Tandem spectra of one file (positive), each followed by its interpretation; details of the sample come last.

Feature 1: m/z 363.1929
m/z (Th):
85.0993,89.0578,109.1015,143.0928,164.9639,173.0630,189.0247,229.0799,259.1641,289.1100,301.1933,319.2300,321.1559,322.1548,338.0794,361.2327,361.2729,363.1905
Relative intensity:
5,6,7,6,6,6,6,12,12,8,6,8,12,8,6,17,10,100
Best ion formula, uncertain: C22H28NaO3+. This ion alone may not settle the call. Retention 490 s.

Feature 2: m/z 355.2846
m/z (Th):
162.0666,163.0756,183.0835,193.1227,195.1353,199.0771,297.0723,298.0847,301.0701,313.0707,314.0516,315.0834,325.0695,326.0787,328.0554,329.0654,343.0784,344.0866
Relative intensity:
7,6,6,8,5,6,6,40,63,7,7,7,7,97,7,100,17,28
Best ion formula, uncertain: C21H39O4+. Some main peaks are unassigned, so the spectrum may be mixed. Retention 251 s.

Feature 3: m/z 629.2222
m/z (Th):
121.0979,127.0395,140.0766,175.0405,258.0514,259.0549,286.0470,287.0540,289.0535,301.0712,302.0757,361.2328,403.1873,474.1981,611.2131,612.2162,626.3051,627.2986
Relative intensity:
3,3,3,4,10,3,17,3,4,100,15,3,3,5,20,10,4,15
Best ion formula, uncertain: C32H37O13+. Retention 270 s.

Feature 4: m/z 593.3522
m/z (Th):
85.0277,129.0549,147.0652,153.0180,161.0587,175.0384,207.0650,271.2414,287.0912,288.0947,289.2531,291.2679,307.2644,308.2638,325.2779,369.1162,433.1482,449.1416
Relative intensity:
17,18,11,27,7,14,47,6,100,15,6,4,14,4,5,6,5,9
Low-mass fragments fit 147.0652 C6H11O4+, 129.0549 C6H9O3+, 85.0277 C4H5O2+. Retention 206 s.

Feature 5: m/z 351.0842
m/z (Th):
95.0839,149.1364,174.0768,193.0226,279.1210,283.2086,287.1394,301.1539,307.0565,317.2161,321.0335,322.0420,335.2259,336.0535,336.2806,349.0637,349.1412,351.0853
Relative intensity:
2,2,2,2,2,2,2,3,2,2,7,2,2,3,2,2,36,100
Best ion formula, uncertain: C18H16NaO6+. Retention 246 s.

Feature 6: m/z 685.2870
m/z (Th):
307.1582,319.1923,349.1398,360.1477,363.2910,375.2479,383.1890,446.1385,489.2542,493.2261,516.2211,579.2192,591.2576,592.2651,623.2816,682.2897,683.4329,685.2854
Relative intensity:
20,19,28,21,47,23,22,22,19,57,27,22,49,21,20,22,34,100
Ranked ion formulas (unconfirmed): C37H41N4O9+ (85% of fragment height). Retention 493 s.

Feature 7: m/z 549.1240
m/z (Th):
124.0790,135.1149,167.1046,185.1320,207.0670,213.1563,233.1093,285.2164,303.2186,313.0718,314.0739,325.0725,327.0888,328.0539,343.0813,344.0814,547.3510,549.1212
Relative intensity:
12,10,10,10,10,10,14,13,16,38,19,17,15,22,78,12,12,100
Best ion formula, uncertain: C25H25O14+. This scan alone may not settle the call. Retention 165 s.

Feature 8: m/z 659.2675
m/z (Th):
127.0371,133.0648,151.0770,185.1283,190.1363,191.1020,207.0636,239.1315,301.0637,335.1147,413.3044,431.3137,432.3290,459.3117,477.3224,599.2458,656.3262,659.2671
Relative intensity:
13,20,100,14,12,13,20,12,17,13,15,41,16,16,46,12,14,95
Precursor loses C2H4O2 to 599.2458. Best ion formula, uncertain: C32H44NaO13+. This scan alone may not settle the call. Retention 258 s.

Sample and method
Organism or sample type: Citrus sinensis
MS platform: maXis 4G
Preparation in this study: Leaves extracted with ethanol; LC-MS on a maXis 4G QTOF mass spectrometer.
Method: maXis 4G LC-MS
Material: leaf
Extract: ethanol
Project: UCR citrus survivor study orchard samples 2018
